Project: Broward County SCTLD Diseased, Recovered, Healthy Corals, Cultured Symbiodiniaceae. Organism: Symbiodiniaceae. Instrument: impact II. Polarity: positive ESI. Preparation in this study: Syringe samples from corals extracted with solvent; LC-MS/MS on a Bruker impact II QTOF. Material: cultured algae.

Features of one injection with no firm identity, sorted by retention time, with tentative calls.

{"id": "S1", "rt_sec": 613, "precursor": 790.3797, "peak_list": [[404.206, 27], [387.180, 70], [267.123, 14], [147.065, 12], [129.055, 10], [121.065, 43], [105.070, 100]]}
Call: C44H56NO12+; most likely C22H26O6 as [2M+NH4]+. No structure assigned. This ion alone may not settle the call.

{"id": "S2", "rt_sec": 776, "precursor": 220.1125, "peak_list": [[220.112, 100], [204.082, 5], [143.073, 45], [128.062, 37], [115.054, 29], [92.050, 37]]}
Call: Likely N-phenyl-2H-naphthalen-1-imine, C1=Cc2ccccc2C(=Nc2ccccc2)C1 (C16H13N, [M+H]+). Likely class: Naphthalenes.
Structure candidates for C16H13N [M+H]+, most likely first: N-phenyl-2H-naphthalen-1-imine, C1=Cc2ccccc2C(=Nc2ccccc2)C1: 72% | N-phenyl-1H-naphthalen-2-imine, C1=Cc2ccccc2CC1=Nc1ccccc1: 6% | none of these: 22%

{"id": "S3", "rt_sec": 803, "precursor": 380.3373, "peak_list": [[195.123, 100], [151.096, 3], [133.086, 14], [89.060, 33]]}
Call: Tentatively 3,6,9,12-Tetraoxatetracosan-1-ol, CCCCCCCCCCCCOCCOCCOCCOCCO or a related isomer (C20H42O5, [M+NH4]+).
Structure candidates for C20H42O5 [M+NH4]+, most likely first: 3,6,9,12-Tetraoxatetracosan-1-ol, CCCCCCCCCCCCOCCOCCOCCOCCO: 68% | 2-[2-[2-(2-dodecan-2-yloxyethoxy)ethoxy]ethoxy]ethanol, CCCCCCCCCCC(C)OCCOCCOCCOCCO: 9% | 2-[2-[2-(2-dodecan-3-yloxyethoxy)ethoxy]ethoxy]ethanol, CCCCCCCCCC(CC)OCCOCCOCCOCCO: 6% | none of these: 17%

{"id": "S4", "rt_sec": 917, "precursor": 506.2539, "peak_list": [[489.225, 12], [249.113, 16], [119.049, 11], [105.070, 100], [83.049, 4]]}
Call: C30H36NO6+; most likely C30H32O6 as [M+NH4]+. No structure assigned. A better scan would help confirm this.

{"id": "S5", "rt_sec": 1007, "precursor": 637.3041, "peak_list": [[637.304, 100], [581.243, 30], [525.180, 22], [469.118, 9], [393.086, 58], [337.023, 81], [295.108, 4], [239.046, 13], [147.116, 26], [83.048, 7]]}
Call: [M+H]+ of C33H50O8P2; best candidate, uncertain: CC(C)(C)c1ccc(OP2(=O)OCC3(CO2)COP(=O)(Oc2ccc(C(C)(C)C)cc2C(C)(C)C)OC3)c(C(C)(C)C)c1.
Structure candidates for C33H50O8P2 [M+H]+, most likely first: CC(C)(C)c1ccc(OP2(=O)OCC3(CO2)COP(=O)(Oc2ccc(C(C)(C)C)cc2C(C)(C)C)OC3)c(C(C)(C)C)c1: 64% | none of these: 36%

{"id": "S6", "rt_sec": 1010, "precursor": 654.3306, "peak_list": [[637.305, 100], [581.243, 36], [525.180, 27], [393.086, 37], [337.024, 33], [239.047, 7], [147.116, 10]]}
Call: [M+NH4]+ of C33H50O8P2; best candidate, uncertain: CC(C)(C)c1ccc(OP2(=O)OCC3(CO2)COP(=O)(Oc2ccc(C(C)(C)C)cc2C(C)(C)C)OC3)c(C(C)(C)C)c1. Likely class: Organic phosphoric acids and derivatives.
Structure candidates for C33H50O8P2 [M+NH4]+, most likely first: CC(C)(C)c1ccc(OP2(=O)OCC3(CO2)COP(=O)(Oc2ccc(C(C)(C)C)cc2C(C)(C)C)OC3)c(C(C)(C)C)c1: 66% | none of these: 34%

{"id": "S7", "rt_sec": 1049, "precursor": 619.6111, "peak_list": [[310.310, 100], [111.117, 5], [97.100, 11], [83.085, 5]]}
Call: Ion formula probably C40H79N2O2+.

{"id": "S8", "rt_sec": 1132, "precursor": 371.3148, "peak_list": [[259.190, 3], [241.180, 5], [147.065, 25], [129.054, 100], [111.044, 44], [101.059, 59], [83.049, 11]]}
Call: Ion formula C22H43O4+; adduct and structure open. A better scan would help confirm this.
